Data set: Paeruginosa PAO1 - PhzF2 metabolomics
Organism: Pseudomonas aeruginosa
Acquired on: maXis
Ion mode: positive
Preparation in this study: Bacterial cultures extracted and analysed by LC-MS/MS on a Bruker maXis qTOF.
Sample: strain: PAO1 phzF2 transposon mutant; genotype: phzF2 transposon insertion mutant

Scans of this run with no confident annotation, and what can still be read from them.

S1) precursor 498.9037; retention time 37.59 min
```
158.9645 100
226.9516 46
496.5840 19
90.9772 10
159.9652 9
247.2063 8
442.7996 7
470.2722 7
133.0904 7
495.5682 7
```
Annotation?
Reads as inorganic or metal-containing ion. (p = 0.80)

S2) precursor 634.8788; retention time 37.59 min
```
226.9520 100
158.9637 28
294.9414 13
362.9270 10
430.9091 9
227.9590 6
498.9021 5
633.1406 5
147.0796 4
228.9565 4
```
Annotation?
Reads as inorganic or metal-containing ion. (p = 0.80)

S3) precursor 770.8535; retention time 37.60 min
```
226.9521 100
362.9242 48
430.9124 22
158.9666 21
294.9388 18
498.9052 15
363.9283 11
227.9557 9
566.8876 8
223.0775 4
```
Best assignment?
Likely salt cluster ion: C11H7O18F6Na10+. This scan alone may not settle the call. (p = 0.88)

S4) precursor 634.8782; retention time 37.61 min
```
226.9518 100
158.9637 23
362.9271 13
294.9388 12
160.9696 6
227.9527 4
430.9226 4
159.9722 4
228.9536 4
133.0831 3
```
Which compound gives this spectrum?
Reads as inorganic or metal-containing ion. (p = 0.80)

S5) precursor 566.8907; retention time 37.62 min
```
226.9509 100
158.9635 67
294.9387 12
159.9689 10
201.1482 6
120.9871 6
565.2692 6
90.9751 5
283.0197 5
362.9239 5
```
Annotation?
Reads as inorganic or metal-containing ion. (p = 0.80)

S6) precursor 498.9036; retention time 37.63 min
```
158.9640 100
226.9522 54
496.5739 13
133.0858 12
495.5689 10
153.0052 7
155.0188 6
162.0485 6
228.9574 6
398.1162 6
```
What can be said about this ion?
Reads as inorganic or metal-containing ion. (p = 0.80)

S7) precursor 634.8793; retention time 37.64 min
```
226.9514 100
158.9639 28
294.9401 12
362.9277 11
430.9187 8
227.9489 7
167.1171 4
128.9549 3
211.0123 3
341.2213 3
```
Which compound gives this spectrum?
Reads as inorganic or metal-containing ion. (p = 0.80)

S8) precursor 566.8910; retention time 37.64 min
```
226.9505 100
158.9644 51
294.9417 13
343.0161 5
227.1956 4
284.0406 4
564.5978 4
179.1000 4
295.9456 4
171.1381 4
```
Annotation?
Reads as inorganic or metal-containing ion. (p = 0.80)

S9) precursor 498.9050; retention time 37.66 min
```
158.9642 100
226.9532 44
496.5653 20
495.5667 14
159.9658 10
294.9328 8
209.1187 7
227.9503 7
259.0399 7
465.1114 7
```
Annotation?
Reads as inorganic or metal-containing ion. (p = 0.80)

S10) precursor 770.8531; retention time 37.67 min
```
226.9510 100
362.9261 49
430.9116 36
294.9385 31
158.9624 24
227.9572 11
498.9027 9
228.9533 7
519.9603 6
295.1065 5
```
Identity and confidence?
Likely salt cluster ion: C11H7O18F6Na10+. This scan alone may not settle the call. (p = 0.88)

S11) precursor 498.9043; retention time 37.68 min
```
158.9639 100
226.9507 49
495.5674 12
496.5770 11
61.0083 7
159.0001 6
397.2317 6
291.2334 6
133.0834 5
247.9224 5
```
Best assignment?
Reads as inorganic or metal-containing ion. (p = 0.80)

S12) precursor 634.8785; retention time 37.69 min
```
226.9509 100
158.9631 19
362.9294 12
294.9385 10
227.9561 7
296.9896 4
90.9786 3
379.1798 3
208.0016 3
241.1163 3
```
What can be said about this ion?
Reads as inorganic or metal-containing ion. (p = 0.80)

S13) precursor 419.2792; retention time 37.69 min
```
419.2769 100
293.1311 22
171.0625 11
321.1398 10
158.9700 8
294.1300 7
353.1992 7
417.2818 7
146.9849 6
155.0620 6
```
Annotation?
Ion formula probably C25H39O5+. This scan alone may not settle the call.

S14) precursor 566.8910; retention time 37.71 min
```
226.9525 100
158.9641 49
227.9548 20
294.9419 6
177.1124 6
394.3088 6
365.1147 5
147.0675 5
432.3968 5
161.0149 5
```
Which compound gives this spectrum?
Reads as inorganic or metal-containing ion. (p = 0.80)

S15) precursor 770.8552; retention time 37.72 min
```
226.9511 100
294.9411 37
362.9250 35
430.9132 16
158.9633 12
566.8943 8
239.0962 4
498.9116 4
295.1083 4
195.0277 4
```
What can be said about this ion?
Likely salt cluster ion: C11H7O18F6Na10+. This scan alone may not settle the call. (p = 0.88)

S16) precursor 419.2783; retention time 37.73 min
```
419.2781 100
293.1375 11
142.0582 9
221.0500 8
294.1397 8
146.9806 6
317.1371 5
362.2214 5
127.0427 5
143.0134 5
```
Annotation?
Ion formula probably C25H39O5+. This scan alone may not settle the call.

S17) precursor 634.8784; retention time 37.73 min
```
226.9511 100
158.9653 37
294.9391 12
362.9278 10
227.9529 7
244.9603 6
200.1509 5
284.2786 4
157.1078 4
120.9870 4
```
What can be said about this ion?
Reads as inorganic or metal-containing ion. (p = 0.80)

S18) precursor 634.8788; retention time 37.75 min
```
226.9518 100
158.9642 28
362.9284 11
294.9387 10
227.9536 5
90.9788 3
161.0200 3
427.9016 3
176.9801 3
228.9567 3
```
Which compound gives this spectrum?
Reads as inorganic or metal-containing ion. (p = 0.80)

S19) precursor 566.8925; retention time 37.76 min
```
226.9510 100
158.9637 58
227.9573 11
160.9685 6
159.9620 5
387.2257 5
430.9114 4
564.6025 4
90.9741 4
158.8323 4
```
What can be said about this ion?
Reads as inorganic or metal-containing ion. (p = 0.80)

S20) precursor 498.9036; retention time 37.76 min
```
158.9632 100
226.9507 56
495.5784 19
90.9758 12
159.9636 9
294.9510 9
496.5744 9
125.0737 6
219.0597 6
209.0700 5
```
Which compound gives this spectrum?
Reads as inorganic or metal-containing ion. (p = 0.80)

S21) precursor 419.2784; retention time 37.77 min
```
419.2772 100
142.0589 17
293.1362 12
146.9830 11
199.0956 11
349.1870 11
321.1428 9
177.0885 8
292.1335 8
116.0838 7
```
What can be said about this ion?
Ion formula probably C25H39O5+. This scan alone may not settle the call.

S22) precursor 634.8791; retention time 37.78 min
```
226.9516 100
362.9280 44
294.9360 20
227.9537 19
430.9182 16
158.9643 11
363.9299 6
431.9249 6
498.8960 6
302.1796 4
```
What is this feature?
Reads as inorganic or metal-containing ion. (p = 0.80)

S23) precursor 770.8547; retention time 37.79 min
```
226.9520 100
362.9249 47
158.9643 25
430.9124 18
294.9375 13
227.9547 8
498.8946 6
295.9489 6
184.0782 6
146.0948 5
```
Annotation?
Likely salt cluster ion: C11H7O18F6Na10+. (p = 0.90)

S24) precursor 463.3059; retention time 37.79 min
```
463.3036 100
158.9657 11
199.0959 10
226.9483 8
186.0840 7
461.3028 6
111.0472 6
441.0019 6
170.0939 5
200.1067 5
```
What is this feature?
Ion formula probably C27H43O6+. This scan alone may not settle the call.

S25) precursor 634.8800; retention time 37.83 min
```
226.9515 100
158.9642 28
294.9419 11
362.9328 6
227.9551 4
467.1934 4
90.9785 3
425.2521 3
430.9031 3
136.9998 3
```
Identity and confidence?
Reads as inorganic or metal-containing ion. (p = 0.80)

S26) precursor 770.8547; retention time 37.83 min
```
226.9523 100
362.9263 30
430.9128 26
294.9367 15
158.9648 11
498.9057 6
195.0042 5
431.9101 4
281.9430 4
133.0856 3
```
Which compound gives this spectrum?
Likely salt cluster ion: C11H7O18F6Na10+. This scan alone may not settle the call. (p = 0.88)

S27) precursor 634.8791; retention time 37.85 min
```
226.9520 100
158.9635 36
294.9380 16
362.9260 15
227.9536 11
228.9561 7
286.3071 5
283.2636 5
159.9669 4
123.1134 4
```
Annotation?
Reads as inorganic or metal-containing ion. (p = 0.80)

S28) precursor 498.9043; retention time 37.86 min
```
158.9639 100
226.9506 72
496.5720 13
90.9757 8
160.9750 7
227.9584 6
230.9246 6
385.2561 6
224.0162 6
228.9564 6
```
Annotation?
Reads as inorganic or metal-containing ion. (p = 0.80)

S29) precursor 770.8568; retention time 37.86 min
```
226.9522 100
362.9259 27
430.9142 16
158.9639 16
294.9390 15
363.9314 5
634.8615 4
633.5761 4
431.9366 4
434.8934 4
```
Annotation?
Likely salt cluster ion: C11H7O18F6Na10+. This scan alone may not settle the call. (p = 0.88)

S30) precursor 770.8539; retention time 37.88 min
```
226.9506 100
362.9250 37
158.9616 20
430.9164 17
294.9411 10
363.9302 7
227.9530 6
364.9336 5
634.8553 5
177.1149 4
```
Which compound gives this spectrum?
Likely salt cluster ion: C11H7O18F6Na10+. This scan alone may not settle the call. (p = 0.88)
